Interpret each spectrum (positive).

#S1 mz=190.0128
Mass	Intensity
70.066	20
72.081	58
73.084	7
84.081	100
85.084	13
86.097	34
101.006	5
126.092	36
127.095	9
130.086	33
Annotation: No confident match or formula. Eluted at 1.3 min.

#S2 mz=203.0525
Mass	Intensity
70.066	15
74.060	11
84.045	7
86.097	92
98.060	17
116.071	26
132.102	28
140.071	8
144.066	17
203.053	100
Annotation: Fragments with one fitting formula: 98.060 C5H8NO+, 84.045 C4H6NO+. Eluted at 1.4 min.

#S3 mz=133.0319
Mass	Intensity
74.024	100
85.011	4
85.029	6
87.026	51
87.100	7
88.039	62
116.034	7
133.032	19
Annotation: Ion formula C5H9O2S+; adduct and structure open. A better scan would help confirm this. Some main peaks are unassigned, so the spectrum may be mixed. Eluted at 1.5 min.

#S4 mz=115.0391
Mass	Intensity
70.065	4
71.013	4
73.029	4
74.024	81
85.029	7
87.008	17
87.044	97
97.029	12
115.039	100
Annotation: Ion C5H7O3+, likely [M+H]+ of C5H6O3; structure open. (p = 0.86). Eluted at 1.5 min.
Assigned peaks: 71.013: C3H3O2+ (C2H4O lost) | 73.029: C3H5O2+ (C2H2O lost) | 85.029: C4H5O2+ (CH2O lost) | 87.008: C3H3O3+ (C2H4 lost) | 87.044: C4H7O2+ (CO lost) | 97.029: C5H5O2+ (H2O lost) | 115.039: C5H7O3+ (precursor)
Possible structures for C5H6O3 [M+H]+ (probability): 2,3-dihydro-1,4-dioxepin-5-one, O=C1C=COCCO1 (0.13) | 2H-pyran-4,5-diol, OC1=CCOC=C1O (0.03) | none of these (0.84)

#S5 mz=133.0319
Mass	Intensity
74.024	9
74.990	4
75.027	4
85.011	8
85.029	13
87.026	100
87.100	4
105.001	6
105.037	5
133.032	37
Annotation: Ion C5H9O2S+, likely [M+H]+ of C5H8O2S; structure open. (p = 0.89). Eluted at 1.6 min.
Assigned peaks: 74.990: C2H3OS+ (C3H6O lost) | 85.011: C4H5S+ (CH4O2 lost) | 85.029: C4H5O2+ (CH4S lost) | 87.026: C4H7S+ (CH2O2 lost) | 105.001: C3H5O2S+ (C2H4 lost) | 105.037: C4H9OS+ (CO lost) | 133.032: C5H9O2S+ (precursor)
Possible structures for C5H8O2S [M+H]+ (probability): 3-methylsulfanyloxolan-2-one, CSC1CCOC1=O (0.31) | none of these (0.69)

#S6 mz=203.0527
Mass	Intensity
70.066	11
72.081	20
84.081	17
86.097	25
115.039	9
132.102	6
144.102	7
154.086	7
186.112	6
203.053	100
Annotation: Unassigned. Eluted at 1.7 min.

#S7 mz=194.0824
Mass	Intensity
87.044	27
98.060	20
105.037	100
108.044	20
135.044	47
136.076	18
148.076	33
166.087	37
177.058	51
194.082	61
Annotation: Ion formula C10H12NO3+; adduct and structure open. (p = 0.99). Eluted at 1.9 min.
Assigned peaks: 87.044: C4H7O2+ | 98.060: C5H8NO+ (C5H4O2 lost) | 108.044: C6H6NO+ (C4H6O2 lost) | 135.044: C8H7O2+ (C2H5NO lost) | 136.076: C8H10NO+ (C2H2O2 lost) | 148.076: C9H10NO+ (CH2O2 lost) | 166.087: C9H12NO2+ (CO lost) | 194.082: C10H12NO3+ (precursor)

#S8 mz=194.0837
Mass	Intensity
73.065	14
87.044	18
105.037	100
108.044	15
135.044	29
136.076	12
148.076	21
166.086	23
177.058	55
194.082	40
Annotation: Ion C7H16NO3S+, likely [M+H]+ of C7H15NO3S; structure open. Likely class: Carboxylic acids and derivatives. A better scan would help confirm this. (p = 0.91). Eluted at 1.9 min.
Assigned peaks: 73.065: C4H9O+ | 87.044: C4H7O2+ | 105.037: C4H9OS+ (C3H7NO2 lost) | 108.044: C6H6NO+ (CH10O2S lost) | 177.058: C7H13O3S+ (NH3 lost)
Possible structures for C7H15NO3S [M+H]+ (probability): 2-amino-3-(4-hydroxybutylsulfanyl)propanoic acid, NC(CSCCCCO)C(=O)O (in silico) (0.14) | none of these (0.86)

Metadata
Organism or sample type: Solanum lycopersicum
Acquired on: Q Exactive
Sample: extract: methanol-water (1:1); material: Placenta; method: Scherzo column, positive ESI, Q Exactive
Study: Tomato Endophyte Positive Mode
MassIVE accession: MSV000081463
